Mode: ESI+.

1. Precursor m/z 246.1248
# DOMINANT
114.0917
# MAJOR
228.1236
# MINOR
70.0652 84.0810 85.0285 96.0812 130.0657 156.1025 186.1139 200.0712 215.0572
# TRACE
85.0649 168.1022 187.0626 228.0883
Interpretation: Low-mass fragments fit 156.1025 C8H14NO2+, 130.0657 C9H8N+, 114.0917 C6H12NO+, 96.0812 C6H10N+, 85.0285 C4H5O2+, 84.0810 C5H10N+, 70.0652 C4H8N+. Elutes at 8.6 min.

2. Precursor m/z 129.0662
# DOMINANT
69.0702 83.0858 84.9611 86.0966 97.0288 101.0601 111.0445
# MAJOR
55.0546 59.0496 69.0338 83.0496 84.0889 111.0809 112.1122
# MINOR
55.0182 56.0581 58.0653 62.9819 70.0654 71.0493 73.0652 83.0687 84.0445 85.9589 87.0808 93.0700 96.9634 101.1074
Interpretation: The ion is C5H9N2O2+. Elutes at 8.3 min.

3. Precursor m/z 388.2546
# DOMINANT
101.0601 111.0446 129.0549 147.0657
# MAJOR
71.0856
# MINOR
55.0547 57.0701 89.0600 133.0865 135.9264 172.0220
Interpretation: Probably not a sample metabolite as such: magnesium adduct ion, MgC18H38NO6+. Elutes at 8.2 min.

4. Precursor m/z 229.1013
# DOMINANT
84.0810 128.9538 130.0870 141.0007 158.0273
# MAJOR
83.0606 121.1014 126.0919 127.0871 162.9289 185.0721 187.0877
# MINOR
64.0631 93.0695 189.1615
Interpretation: Low-mass fragments fit 130.0870 C6H12NO2+, 127.0871 C6H11N2O+, 126.0919 C7H12NO+, 121.1014 C9H13+, 84.0810 C5H10N+, 83.0606 C4H7N2+. Elutes at 8.5 min.

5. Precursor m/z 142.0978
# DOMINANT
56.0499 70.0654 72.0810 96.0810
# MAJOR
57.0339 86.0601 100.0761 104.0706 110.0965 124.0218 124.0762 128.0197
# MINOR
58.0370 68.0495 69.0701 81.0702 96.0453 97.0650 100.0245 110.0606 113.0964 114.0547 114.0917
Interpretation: Ion C6H12N3O+, likely [M+H]+ of C6H11N3O; structure open. Elutes at 8.2 min.
Fragment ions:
- 56.0499 C3H6N+ (loss of C3H6N2O)
- 57.0339 C3H5O+ (loss of C3H7N3)
- 68.0495 C4H6N+ (loss of C2H6N2O)
- 69.0701 C5H9+ (loss of CH3N3O)
- 70.0654 C4H8N+ (loss of C2H4N2O)
- 72.0810 C4H10N+ (loss of C2H2N2O)
- 86.0601 C4H8NO+ (loss of C2H4N2)
- 96.0453 C5H6NO+ (loss of CH6N2)
- 100.0761 C5H10NO+ (loss of CH2N2)

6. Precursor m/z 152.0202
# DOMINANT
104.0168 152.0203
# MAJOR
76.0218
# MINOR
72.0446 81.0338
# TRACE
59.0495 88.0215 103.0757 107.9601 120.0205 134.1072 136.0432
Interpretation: Best ion formula, uncertain: C4H10NOS2+. This scan alone may not settle the call. Elutes at 8.6 min.
Fragment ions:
- 59.0495 C3H7O+ (loss of CH3NS2)
- 72.0446 C3H6NO+ (loss of CH4S2)
- 76.0218 C2H6NS+ (loss of C2H4OS)
- 88.0215 C3H6NS+ (loss of CH4OS)
- 104.0168 C3H6NOS+ (loss of CH4S)
- 152.0203 C4H10NOS2+ (precursor)

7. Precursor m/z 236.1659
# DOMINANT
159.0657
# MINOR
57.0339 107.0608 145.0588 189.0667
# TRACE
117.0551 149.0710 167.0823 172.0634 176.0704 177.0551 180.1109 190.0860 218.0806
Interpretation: Low-mass fragments fit 57.0339 C3H5O+. Elutes at 8.4 min.

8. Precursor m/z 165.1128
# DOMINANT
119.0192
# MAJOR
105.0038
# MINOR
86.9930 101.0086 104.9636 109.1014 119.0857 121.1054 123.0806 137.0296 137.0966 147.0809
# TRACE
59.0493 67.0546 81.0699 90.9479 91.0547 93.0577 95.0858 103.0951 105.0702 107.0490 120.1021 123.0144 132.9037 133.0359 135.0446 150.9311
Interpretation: Best ion formula, uncertain: C7H17O4+. The call may need more than this one scan. Some main peaks are unassigned, so the spectrum may be mixed. Elutes at 8.6 min.

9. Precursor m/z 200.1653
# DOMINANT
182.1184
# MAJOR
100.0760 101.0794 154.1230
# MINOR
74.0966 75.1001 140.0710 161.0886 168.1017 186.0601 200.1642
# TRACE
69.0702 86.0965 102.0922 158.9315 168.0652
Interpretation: Ion C11H22NO2+, likely [M+H]+ of C11H21NO2; structure open. Elutes at 8.3 min.

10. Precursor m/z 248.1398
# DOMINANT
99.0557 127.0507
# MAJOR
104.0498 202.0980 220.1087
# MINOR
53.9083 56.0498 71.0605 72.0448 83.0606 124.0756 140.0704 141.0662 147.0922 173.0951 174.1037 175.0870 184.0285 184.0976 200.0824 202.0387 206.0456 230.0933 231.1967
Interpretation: Neutral losses: C2H4 to 220.1087, C2H6O to 202.0980. Low-mass fragments fit 147.0922 C9H11N2+, 141.0662 C6H9N2O2+, 127.0507 C5H7N2O2+, 104.0498 C7H6N+, 99.0557 C4H7N2O+, 83.0606 C4H7N2+, 72.0448 C3H6NO+, 71.0605 C3H7N2+, 56.0498 C3H6N+. Formula candidates: C13H18N3O2+ (69% of fragment height). Elutes at 8.2 min.

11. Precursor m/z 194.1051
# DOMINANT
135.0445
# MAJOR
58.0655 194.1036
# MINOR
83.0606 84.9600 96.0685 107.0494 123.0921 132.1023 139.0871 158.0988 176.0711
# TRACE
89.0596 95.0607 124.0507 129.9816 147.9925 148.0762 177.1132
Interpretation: Low-mass fragments fit 139.0871 C7H11N2O+, 123.0921 C7H11N2+, 83.0606 C4H7N2+, 58.0655 C3H8N+. Elutes at 8.4 min.

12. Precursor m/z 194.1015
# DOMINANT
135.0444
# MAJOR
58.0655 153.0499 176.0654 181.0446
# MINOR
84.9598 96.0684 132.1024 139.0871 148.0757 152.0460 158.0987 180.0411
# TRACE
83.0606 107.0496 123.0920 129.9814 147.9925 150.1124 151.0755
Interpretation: Low-mass fragments fit 132.1024 C6H14NO2+, 58.0655 C3H8N+. Elutes at 8.5 min.

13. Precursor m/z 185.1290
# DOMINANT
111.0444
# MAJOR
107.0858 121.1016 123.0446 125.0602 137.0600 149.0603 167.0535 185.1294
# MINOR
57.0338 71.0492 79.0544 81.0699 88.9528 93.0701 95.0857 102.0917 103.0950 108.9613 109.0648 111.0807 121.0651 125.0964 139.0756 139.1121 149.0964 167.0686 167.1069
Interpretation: Best ion formula, uncertain: C9H17N2O2+. Elutes at 8.5 min.
Fragment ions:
- 57.0338 C3H5O+
- 71.0492 C4H7O+
- 79.0544 C6H7+
- 81.0699 C6H9+
- 93.0701 C7H9+ (loss of C2H8N2O2)
- 95.0857 C7H11+ (loss of C2H6N2O2)
- 102.0917 C5H12NO+ (loss of C4H5NO)
- 107.0858 C8H11+ (loss of CH6N2O2)
- 109.0648 C7H9O+ (loss of C2H8N2O)
- 111.0444 C6H7O2+ (loss of C3H10N2)
- 111.0807 C7H11O+ (loss of C2H6N2O)
- 121.0651 C8H9O+ (loss of CH8N2O)
- 125.0602 C7H9O2+ (loss of C2H8N2)
- 125.0964 C8H13O+ (loss of CH4N2O)
- 139.0756 C8H11O2+ (loss of CH6N2)
- 185.1294 C9H17N2O2+ (precursor)

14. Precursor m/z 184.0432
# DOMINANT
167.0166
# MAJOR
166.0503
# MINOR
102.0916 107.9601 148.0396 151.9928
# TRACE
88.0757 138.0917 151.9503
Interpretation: Neutral losses: NH3 to 167.0166. Elutes at 8.1 min.

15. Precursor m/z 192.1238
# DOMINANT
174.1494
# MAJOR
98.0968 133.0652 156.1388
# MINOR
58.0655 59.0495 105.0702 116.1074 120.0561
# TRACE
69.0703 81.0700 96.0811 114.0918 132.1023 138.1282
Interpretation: Best ion formula, uncertain: C8H18NO4+. The call may need more than this one scan. Elutes at 8.3 min.

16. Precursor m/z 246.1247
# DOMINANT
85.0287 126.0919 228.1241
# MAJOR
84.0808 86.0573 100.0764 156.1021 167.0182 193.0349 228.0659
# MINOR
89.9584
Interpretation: Low-mass fragments fit 156.1021 C8H14NO2+, 126.0919 C7H12NO+, 100.0764 C5H10NO+, 85.0287 C4H5O2+, 84.0808 C5H10N+. Elutes at 8.2 min.

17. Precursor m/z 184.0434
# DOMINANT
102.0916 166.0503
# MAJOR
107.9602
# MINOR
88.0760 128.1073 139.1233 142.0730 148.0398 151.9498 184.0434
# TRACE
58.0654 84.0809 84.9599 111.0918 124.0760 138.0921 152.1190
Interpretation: Unknown. Elutes at 8.6 min.

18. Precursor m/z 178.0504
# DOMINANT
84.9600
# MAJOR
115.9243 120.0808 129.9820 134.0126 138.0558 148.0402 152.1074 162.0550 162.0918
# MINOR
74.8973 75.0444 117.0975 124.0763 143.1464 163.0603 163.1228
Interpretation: Neutral losses: CH2O to 148.0402. Low-mass fragments fit 138.0558 C7H8NO2+. Elutes at 8.3 min.

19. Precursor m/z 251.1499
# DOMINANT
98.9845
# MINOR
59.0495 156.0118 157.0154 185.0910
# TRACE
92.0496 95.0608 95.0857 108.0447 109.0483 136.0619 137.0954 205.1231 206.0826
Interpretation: The ion is C11H23O6+. This scan alone may not settle the call. Some main peaks are unassigned, so the spectrum may be mixed. Elutes at 8.2 min.

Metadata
Acquired on: Q Exactive
Preparation in this study: Wastewater effluent samples, LC-HRMS/MS on Q Exactive, positive ionisation mode.
Method: positive mode LC-MS/MS Q Exactive
Material: wastewater effluent
Dataset: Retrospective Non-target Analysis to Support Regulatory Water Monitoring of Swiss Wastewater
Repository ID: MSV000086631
